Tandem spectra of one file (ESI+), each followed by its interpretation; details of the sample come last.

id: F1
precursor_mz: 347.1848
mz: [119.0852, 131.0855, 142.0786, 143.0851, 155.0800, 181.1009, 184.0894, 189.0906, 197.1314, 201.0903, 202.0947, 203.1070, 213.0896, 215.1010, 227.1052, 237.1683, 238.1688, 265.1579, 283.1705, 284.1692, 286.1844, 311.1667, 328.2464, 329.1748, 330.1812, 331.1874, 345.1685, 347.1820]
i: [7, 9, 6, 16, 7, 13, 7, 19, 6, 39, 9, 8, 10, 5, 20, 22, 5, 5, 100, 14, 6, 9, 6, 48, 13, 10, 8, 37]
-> Mass differences fit H2O to 329.1748. Assigned ions: 329.1748 C20H25O4+, 201.0903 C13H13O2+, 189.0906 C12H13O2+, 181.1009 C14H13+, 143.0851 C11H11+, 131.0855 C10H11+. Likely formula C20H26O5 ([M+H]+, ion C20H27O5+). Retention time: 4.2 min.

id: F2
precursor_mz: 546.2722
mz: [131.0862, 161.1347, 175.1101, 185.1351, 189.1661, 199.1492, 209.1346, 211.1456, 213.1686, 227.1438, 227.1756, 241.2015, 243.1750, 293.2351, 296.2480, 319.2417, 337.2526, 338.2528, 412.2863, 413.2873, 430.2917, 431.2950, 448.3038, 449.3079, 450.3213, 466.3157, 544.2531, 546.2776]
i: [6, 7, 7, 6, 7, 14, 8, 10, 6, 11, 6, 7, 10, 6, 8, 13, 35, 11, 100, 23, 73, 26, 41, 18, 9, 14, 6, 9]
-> Mass differences fit SO3 to 466.3157. Main product ions: 448.3038 C26H42NO5+, 412.2863 C23H42NO3S+, 337.2526 C24H33O+. [M+H]+ of C26H43NO9S; a weak lead is CC(CCC(=O)NCC(=O)O)C1CCC2C3C(O)CC4CC(OS(=O)(=O)O)CCC4(C)C3CC(O)C12C or something close to it. Class: Steroids and steroid derivatives. Estimated probability 0.51. Retention time: 4.3 min.

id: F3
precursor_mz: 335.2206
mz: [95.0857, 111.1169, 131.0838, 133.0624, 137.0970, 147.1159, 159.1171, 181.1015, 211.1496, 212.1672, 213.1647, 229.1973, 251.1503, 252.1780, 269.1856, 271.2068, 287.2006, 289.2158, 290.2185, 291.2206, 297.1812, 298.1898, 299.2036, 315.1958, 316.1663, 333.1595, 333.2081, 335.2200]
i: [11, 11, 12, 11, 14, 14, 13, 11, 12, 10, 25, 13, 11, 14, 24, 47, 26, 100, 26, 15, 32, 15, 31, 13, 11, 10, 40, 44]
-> Mass differences fit CH2O2 to 289.2158. Fragments: 289.2158 C19H29O2+, 287.2006 C19H27O2+, 147.1159 C11H15+, 137.0970 C9H13O+. Composition C20H31O4+; not identified further. Retention time: 4.0 min.

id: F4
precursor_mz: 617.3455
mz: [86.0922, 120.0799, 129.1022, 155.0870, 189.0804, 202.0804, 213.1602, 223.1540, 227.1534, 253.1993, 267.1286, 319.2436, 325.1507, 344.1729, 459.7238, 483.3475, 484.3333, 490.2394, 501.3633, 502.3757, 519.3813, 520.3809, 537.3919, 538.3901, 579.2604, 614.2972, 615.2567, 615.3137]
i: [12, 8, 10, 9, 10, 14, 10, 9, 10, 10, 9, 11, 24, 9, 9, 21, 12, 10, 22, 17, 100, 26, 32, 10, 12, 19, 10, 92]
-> Composition C30H53N2O9S+; not identified further. This scan alone may not settle the call. Retention time: 4.1 min.

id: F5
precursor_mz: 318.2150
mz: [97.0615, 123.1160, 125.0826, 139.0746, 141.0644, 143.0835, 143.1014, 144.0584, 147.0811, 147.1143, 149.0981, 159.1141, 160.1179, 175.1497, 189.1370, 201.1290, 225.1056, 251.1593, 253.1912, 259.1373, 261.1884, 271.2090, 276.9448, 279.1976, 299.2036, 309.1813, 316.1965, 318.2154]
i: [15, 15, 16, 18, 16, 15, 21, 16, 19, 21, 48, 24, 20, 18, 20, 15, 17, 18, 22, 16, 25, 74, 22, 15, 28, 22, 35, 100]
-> Unassigned. Retention time: 4.1 min.

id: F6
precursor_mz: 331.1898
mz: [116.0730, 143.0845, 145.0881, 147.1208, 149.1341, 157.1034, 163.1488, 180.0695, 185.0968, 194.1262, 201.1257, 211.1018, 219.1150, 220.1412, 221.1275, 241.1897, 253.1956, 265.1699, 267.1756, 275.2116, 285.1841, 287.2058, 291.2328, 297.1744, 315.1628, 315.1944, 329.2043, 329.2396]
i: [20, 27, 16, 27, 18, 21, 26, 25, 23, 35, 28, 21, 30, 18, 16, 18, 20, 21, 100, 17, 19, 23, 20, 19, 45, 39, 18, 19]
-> Mass differences fit CH2O2 to 285.1841. Peaks explained: 163.1488 C12H19+, 143.0845 C11H11+. Likely formula C20H26O4 ([M+H]+, ion C20H27O4+). Much of the strong signal is not assigned to this ion. Retention time: 4.1 min.

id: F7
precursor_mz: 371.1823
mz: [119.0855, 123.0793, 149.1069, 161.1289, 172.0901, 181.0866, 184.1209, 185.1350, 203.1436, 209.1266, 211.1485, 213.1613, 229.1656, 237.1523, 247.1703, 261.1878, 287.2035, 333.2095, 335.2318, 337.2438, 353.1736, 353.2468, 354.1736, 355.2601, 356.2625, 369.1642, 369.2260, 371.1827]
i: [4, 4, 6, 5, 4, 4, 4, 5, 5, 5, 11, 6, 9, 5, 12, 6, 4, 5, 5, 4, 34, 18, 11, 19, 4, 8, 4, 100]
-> Peaks explained: 211.1485 C16H19+, 203.1436 C14H19O+. Composition C20H28NaO5+; not identified further. Retention time: 4.2 min.

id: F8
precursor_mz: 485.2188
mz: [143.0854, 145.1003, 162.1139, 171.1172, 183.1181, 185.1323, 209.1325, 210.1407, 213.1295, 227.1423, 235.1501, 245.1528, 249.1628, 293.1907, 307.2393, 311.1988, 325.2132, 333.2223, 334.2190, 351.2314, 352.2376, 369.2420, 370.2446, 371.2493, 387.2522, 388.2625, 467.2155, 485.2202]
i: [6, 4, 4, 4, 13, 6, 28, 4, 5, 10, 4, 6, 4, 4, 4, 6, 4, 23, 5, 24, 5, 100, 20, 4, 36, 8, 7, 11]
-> Ion formula probably C24H37O8S+. This scan alone may not settle the call. Much of the strong signal is not assigned to this ion. Retention time: 4.2 min.

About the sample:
Sample origin: Mus musculus
Acquired on: maXis
Preparation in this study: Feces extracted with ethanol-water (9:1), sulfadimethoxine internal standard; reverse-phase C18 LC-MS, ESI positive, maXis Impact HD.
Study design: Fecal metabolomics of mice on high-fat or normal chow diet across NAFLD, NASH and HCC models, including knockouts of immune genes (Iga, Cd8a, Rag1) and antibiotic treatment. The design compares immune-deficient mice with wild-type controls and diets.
Run details: antibiotics: none; treatment: high-fat diet; health: FVB NASH driven HCC, CD8ko; method: reverse phase C18, ESI positive, maXis Impact HD; time: 4 months; strain: FVB; material: feces; extract: ethanol-water (9:1); genotype: Cd8a knockout
Dataset: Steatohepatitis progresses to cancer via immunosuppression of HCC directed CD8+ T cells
